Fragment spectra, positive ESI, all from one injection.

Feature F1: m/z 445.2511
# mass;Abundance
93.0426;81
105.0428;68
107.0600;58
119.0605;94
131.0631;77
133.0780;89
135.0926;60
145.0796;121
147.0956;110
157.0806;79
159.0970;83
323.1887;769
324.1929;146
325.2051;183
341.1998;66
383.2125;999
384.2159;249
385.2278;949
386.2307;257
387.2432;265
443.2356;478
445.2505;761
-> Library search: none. No confident formula. Fragments with one fitting formula: 119.0605 C7H7N2+, 107.0600 C6H7N2+. RT 298 s.

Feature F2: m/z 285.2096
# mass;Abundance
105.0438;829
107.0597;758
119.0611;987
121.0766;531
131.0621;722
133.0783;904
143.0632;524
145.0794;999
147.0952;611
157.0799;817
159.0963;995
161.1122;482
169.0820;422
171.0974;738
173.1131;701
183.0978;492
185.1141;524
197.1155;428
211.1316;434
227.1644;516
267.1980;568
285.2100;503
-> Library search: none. No confident formula. Neutral losses: H2O to 267.1980. RT 298 s.

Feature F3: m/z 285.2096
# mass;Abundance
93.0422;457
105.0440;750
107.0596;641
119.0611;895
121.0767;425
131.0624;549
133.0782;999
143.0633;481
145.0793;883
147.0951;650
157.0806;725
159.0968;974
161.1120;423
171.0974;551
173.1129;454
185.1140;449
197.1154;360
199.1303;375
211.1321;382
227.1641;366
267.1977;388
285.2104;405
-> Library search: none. No confident formula. Neutral losses: H2O to 267.1977. RT 300 s.

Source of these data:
Species: Sarcophyton glaucum
Acquired on: maXis
Material: soft coral, dried
Method: C18 reverse phase, ESI positive, maXis
Setting: marine, 5-30 m depth
Extract: dichloromethane-methanol (1:1)
Study: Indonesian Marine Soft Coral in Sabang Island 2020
